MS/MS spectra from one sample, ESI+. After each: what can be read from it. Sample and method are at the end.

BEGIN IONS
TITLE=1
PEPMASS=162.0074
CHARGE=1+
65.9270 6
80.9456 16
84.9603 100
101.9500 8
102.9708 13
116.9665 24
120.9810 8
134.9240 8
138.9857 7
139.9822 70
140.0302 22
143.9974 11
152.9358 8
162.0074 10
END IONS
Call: Reads as inorganic or metal-containing ion. Retention time: 9.9 min.

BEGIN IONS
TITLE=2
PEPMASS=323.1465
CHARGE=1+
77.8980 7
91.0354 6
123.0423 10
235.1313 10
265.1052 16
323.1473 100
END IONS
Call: Tentative composition C15H24NaO6+. Retention time: 11.3 min.
Peaks:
m/z 123.0423 C5H8NaO2+
m/z 235.1313 C12H20NaO3+ (C3H4O3 lost)
m/z 265.1052 C12H18NaO5+ (C3H6O lost)
m/z 323.1473 precursor

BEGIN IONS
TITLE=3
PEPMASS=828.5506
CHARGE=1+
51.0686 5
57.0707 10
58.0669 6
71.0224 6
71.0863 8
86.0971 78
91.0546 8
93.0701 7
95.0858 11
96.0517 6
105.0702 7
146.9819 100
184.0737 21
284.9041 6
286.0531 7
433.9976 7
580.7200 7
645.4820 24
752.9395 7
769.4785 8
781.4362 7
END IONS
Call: Likely the lipid PC 38:6 (C46H80NO8P, [M+Na]+). Retention time: 10.3 min.
Peaks:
m/z 57.0707 C4H9+
m/z 71.0863 C5H11+
m/z 86.0971 C5H12N+
m/z 91.0546 C7H7+
m/z 93.0701 C7H9+
m/z 95.0858 C7H11+
m/z 105.0702 C8H9+
m/z 146.9819 C2H5NaO4P+
m/z 769.4785 C43H71NaO8P+ (C3H9N lost)

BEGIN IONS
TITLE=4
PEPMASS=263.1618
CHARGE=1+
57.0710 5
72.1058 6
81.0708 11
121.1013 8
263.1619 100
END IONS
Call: Tentative composition C14H24NaO3+. Retention time: 10.4 min.
Chance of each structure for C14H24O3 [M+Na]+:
(4-tert-butyl-2-hydroxycyclohexyl) 2-methylprop-2-enoate, C=C(C)C(=O)OC1CCC(C(C)(C)C)CC1O (21%)
ethyl 6-tert-butyl-1-oxaspiro[2.5]octane-2-carboxylate, CCOC(=O)C1OC12CCC(C(C)(C)C)CC2 (4%)
other (75%)
Peaks:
m/z 57.0710 C4H9+
m/z 81.0708 C6H9+ (C8H15NaO3 lost)
m/z 121.1013 C9H13+ (C5H11NaO3 lost)
m/z 263.1619 precursor

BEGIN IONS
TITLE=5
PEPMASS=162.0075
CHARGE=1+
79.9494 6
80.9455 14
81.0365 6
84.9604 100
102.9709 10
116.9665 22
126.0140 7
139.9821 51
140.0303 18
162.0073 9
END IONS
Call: Reads as inorganic or metal-containing ion. Retention time: 8.0 min.

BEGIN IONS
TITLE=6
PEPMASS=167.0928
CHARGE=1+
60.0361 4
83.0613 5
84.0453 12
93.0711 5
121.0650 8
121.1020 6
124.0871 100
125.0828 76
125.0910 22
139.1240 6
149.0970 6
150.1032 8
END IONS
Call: Ion C7H11N4O+, likely [M+H]+ of C7H10N4O; structure open. Retention time: 10.8 min.
Chance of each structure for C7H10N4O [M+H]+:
N-(2-amino-6-methylpyrimidin-4-yl)acetamide, CC(=O)Nc1cc(C)nc(N)n1 (29%)
CC(=O)Nc1nc(C)nc(C)n1 (in silico) (5%)
other (66%)
Peaks:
m/z 83.0613 C4H7N2+ (C3H4N2O lost)
m/z 84.0453 C4H6NO+ (C3H5N3 lost)
m/z 124.0871 C6H10N3+ (HNCO lost)
m/z 125.0828 C5H9N4+ (C2H2O lost)

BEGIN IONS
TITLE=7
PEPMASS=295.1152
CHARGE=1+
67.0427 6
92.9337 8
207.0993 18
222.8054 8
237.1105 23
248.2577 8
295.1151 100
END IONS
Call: Tentative composition C13H20NaO6+. Retention time: 9.9 min.
Peaks:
m/z 207.0993 C10H16NaO3+ (C3H4O3 lost)
m/z 237.1105 C11H18NaO4+ (C2H2O2 lost)
m/z 295.1151 precursor

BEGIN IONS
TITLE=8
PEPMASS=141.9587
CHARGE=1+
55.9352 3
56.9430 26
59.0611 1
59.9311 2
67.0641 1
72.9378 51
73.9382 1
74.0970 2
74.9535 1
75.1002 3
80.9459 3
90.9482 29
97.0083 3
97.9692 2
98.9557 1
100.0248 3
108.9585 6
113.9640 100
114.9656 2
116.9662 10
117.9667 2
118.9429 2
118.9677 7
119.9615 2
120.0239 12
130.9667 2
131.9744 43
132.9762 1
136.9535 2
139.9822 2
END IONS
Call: Reads as inorganic or metal-containing ion. Retention time: 9.0 min.

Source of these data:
Acquired on: Q Exactive
Run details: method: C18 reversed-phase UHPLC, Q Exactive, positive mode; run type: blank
Project: Lab Serum Samples - No Phree Kit 020520
Tags: mouse, serum
MassIVE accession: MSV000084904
